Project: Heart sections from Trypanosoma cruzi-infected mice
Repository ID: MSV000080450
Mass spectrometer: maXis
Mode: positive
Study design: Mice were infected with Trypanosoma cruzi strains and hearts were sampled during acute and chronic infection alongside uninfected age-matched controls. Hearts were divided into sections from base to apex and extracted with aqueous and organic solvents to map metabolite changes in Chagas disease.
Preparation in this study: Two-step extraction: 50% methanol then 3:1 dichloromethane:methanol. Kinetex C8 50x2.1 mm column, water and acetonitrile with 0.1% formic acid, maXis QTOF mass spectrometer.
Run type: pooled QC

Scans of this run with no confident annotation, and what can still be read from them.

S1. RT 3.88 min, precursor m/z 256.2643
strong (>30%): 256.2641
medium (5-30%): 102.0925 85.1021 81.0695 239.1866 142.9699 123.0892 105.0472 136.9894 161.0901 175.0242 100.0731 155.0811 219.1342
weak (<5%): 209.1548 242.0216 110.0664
Ion formula probably C16H34NO+. This scan alone may not settle the call.

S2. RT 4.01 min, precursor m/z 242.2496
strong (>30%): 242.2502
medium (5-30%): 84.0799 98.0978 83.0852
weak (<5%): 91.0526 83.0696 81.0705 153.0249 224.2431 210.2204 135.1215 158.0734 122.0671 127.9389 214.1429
Likely formula C15H31NO ([M+H]+, ion C15H32NO+). Confidence 0.79.
Chance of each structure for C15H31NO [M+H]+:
- octapinol, CCCC(CCC)CC1CCN(CCO)CC1 (0.44)
- 11-pyrrolidin-1-ylundecan-1-ol, OCCCCCCCCCCCN1CCCC1 (0.04)
- other (0.52)
Peak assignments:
- 81.0705 C6H9+ (loss of C9H23NO)
- 83.0852 C6H11+ (loss of C9H21NO)
- 84.0799 C5H10N+ (loss of C10H22O)
- 98.0978 C6H12N+ (loss of C9H20O)
- 210.2204 C14H28N+ (loss of CH4O)
- 242.2502 precursor

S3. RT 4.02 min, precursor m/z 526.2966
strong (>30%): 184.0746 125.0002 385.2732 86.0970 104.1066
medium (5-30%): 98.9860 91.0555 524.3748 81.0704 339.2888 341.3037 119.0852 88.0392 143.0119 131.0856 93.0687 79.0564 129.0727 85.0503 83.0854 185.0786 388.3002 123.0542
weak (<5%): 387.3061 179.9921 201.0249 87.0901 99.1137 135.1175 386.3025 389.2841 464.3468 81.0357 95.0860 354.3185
Ion formula probably C27H45NO7P+. Confidence 0.52.
Peak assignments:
- 81.0704 C6H9+
- 83.0854 C6H11+
- 86.0970 C5H12N+
- 88.0392 C3H6NO2+
- 91.0555 C7H7+
- 93.0687 C7H9+
- 95.0860 C7H11+
- 98.9860 H4O4P+
- 104.1066 C5H14NO+
- 119.0852 C9H11+
- 131.0856 C10H11+
- 135.1175 C10H15+
- 339.2888 C21H39O3+ (loss of C6H6NO4P)
- 341.3037 C21H41O3+ (loss of C6H4NO4P)
- 354.3185 C25H40N+ (loss of C2H5O7P)
- 389.2841 C21H42O4P+ (loss of C6H3NO3)

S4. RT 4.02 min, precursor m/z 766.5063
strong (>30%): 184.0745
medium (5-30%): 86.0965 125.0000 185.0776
Tentatively the lipid PC 34:6;O (C42H72NO9P, [M+H]+). Confidence 0.67.
Peak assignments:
- 86.0965 C5H12N+

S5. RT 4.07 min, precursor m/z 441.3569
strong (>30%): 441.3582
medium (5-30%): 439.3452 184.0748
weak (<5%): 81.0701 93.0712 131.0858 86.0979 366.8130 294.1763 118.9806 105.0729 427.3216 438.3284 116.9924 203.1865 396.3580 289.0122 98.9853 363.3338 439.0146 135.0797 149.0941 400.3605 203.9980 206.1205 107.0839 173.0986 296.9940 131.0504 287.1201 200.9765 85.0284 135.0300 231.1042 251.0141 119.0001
Low-mass fragments fit 93.0712 C7H9+, 86.0979 C5H12N+.

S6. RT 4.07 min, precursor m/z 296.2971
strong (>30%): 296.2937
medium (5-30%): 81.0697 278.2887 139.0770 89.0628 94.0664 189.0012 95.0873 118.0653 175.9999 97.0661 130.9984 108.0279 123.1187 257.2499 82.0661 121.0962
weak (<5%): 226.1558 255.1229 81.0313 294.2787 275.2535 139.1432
Ion formula probably C19H38NO+. This scan alone may not settle the call.

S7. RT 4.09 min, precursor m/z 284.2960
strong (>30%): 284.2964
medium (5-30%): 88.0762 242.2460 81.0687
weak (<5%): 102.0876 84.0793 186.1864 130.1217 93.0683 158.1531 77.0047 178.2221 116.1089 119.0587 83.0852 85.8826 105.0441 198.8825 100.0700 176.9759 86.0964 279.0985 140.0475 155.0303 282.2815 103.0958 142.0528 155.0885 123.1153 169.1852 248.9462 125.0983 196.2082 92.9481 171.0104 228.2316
Ion formula probably C18H38NO+. Confidence 0.86.
Chance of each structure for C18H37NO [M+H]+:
- N-butyltetradecanamide, CCCCCCCCCCCCCC(=O)NCCCC (0.06)
- N-ethylpalmitamide, CCCCCCCCCCCCCCCC(=O)NCC (0.05)
- other (0.89)
Peak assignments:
- 81.0687 C6H9+
- 83.0852 C6H11+
- 84.0793 C5H10N+
- 86.0964 C5H12N+ (loss of C13H26O)
- 88.0762 C4H10NO+ (loss of C14H28)
- 93.0683 C7H9+ (loss of C11H29NO)
- 116.1089 C6H14NO+ (loss of C12H24)
- 123.1153 C9H15+ (loss of C9H23NO)
- 125.0983 C8H13O+ (loss of C10H25N)
- 130.1217 C7H16NO+ (loss of C11H22)
- 158.1531 C9H20NO+ (loss of C9H18)
- 186.1864 C11H24NO+ (loss of C7H14)
- 196.2082 C13H26N+ (loss of C5H12O)
- 228.2316 C14H30NO+ (loss of C4H8)
- 242.2460 C15H32NO+ (loss of C3H6)
- 284.2964 precursor

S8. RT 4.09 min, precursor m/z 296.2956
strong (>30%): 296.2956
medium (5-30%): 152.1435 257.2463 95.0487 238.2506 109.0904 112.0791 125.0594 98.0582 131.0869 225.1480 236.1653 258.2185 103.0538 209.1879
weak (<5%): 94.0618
Ion formula C19H38NO+; adduct and structure open. This scan alone may not settle the call.

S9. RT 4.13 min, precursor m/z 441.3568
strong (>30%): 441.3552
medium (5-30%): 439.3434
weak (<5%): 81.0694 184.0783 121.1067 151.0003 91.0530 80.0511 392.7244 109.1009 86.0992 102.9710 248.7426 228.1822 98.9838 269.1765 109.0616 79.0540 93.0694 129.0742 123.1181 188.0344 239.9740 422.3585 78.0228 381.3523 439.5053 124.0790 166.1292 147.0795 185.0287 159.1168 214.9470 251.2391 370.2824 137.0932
Ion formula probably C24H50NaO5+. This ion alone may not settle the call.

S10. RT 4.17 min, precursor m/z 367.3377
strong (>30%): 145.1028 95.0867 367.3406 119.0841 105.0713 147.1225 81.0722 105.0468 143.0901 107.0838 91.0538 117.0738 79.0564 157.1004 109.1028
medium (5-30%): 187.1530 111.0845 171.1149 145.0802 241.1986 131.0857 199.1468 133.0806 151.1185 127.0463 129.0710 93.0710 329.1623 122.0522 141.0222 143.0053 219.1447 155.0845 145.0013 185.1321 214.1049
Ion formula probably C27H43+. This scan alone may not settle the call.

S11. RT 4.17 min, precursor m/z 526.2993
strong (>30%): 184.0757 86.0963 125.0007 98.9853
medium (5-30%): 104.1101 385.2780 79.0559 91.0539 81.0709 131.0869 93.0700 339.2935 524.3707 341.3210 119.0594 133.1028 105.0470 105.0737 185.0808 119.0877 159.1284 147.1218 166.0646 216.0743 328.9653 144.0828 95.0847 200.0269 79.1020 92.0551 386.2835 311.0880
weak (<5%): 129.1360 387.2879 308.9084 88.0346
Ion formula probably C27H45NO7P+. Confidence 0.52.
Peak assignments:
- 79.0559 C6H7+
- 81.0709 C6H9+
- 86.0963 C5H12N+
- 91.0539 C7H7+
- 93.0700 C7H9+
- 95.0847 C7H11+
- 98.9853 H4O4P+
- 119.0877 C9H11+
- 131.0869 C10H11+
- 133.1028 C10H13+
- 144.0828 C10H10N+
- 341.3210 C25H41+ (loss of C2H4NO7P)
- 385.2780 C25H37O3+ (loss of C2H8NO4P)
- 387.2879 C25H39O3+ (loss of C2H6NO4P)

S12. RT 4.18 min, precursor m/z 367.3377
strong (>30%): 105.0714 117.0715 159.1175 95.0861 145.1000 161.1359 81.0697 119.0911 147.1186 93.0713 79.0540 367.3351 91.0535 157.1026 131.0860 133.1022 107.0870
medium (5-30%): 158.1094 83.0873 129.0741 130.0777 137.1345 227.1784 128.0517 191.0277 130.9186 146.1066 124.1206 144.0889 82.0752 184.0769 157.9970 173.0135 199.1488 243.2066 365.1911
Low-mass fragments fit 137.1345 C10H17+, 107.0870 C8H11+, 93.0713 C7H9+, 83.0873 C6H11+.

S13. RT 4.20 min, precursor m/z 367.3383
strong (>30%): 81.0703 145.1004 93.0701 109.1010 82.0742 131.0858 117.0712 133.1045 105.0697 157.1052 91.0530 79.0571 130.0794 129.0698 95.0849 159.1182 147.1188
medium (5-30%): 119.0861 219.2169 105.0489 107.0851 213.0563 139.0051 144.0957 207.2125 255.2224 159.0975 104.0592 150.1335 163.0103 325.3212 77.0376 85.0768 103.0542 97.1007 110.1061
Ion formula probably C27H43+. Confidence 0.59.
Peak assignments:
- 77.0376 C6H5+
- 81.0703 C6H9+
- 91.0530 C7H7+
- 93.0701 C7H9+
- 95.0849 C7H11+
- 97.1007 C7H13+
- 103.0542 C8H7+
- 105.0697 C8H9+
- 107.0851 C8H11+
- 109.1010 C8H13+
- 117.0712 C9H9+
- 119.0861 C9H11+
- 129.0698 C10H9+
- 131.0858 C10H11+
- 145.1004 C11H13+
- 147.1188 C11H15+
- 159.1182 C12H15+
- 207.2125 C15H27+ (loss of C12H16)

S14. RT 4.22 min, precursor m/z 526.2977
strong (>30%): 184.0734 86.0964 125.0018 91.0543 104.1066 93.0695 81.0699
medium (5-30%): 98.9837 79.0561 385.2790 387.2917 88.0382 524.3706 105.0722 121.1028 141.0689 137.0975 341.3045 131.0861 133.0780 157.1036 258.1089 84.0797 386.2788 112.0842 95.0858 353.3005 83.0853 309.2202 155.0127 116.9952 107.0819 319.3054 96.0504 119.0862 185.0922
Ion formula C27H45NO7P+; adduct and structure open. Likely class: Glycerophospholipids. This scan alone may not settle the call. Confidence 0.95.
Peak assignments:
- 79.0561 C6H7+
- 81.0699 C6H9+
- 83.0853 C6H11+
- 84.0797 C5H10N+
- 86.0964 C5H12N+
- 88.0382 C3H6NO2+
- 91.0543 C7H7+
- 93.0695 C7H9+
- 95.0858 C7H11+
- 98.9837 H4O4P+
- 104.1066 C5H14NO+
- 119.0862 C9H11+
- 121.1028 C9H13+
- 131.0861 C10H11+
- 137.0975 C9H13O+
- 185.0922 C6H18O4P+
- 258.1089 C8H21NO6P+
- 341.3045 C21H41O3+ (loss of C6H4NO4P)
- 385.2790 C25H37O3+ (loss of C2H8NO4P)
- 386.2788 C21H41NO3P+ (loss of C6H4O4)
- 387.2917 C25H39O3+ (loss of C2H6NO4P)

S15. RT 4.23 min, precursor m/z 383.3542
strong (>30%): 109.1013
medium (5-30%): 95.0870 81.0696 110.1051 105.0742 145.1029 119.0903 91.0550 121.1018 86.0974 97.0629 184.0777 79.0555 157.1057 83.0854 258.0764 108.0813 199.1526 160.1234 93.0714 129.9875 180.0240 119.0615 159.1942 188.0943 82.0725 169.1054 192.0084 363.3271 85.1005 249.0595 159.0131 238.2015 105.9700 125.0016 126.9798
Low-mass fragments fit 95.0870 C7H11+, 93.0714 C7H9+, 86.0974 C5H12N+, 85.1005 C6H13+, 83.0854 C6H11+, 79.0555 C6H7+.

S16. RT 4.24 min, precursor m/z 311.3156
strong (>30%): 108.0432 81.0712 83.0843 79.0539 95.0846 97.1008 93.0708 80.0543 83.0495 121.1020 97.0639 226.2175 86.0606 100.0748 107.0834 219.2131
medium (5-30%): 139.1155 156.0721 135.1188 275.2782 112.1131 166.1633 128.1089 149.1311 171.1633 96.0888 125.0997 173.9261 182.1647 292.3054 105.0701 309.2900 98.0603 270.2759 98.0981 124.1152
Low-mass fragments fit 112.1131 C7H14N+, 98.0981 C6H12N+, 97.1008 C7H13+, 93.0708 C7H9+, 86.0606 C4H8NO+, 83.0843 C6H11+, 81.0712 C6H9+.
